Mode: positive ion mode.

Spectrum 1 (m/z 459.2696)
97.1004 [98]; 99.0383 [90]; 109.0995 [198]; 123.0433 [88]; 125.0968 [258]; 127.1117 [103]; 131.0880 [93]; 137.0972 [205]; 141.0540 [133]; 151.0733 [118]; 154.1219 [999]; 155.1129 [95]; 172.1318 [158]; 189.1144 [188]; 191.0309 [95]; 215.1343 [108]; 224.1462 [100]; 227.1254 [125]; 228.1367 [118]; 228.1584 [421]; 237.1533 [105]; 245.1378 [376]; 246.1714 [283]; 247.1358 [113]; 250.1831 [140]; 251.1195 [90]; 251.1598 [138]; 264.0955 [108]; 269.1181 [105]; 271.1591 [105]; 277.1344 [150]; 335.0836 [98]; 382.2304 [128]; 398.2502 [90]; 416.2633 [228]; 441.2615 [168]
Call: Losses from the precursor: HNCO to 416.2633. Fragments with one fitting formula: 125.0968 C8H13O+, 97.1004 C7H13+. Elutes at 231 s.

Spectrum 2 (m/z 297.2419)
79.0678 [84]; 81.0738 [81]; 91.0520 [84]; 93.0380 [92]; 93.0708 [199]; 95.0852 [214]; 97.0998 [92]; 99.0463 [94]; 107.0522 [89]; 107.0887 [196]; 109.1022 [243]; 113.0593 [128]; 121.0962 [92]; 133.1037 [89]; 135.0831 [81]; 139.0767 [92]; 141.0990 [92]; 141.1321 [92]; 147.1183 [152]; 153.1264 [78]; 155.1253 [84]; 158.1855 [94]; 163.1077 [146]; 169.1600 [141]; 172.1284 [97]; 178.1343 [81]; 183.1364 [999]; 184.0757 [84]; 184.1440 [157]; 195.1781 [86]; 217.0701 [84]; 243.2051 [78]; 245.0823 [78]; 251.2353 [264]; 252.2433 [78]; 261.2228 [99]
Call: Composition C18H33O3+; not identified further. This scan alone may not settle the call. Elutes at 381 s.

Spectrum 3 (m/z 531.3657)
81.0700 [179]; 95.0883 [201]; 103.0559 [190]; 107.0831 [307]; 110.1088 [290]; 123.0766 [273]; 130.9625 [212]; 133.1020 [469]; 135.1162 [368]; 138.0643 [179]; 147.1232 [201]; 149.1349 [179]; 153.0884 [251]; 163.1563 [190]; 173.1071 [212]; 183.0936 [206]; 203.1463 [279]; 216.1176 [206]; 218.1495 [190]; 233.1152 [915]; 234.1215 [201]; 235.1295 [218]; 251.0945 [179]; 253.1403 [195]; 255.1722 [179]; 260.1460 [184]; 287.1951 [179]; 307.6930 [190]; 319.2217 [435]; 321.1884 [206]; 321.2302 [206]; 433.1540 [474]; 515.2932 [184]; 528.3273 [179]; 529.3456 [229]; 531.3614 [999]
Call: Fragments with one fitting formula: 173.1071 C11H13N2+, 163.1563 C6H19N4O+, 147.1232 C5H15N4O+, 135.1162 C10H15+, 133.1020 C10H13+, 81.0700 C6H9+. Elutes at 422 s.

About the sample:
Source: Homo sapiens
Mass spectrometer: maXis
Method: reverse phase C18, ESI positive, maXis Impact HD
Clinical group: transplant recipients, chronic illness
Treatment: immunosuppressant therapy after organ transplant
Extract: methanol 100%
Time: lab visit
Material: face skin swab
Side: Right
Data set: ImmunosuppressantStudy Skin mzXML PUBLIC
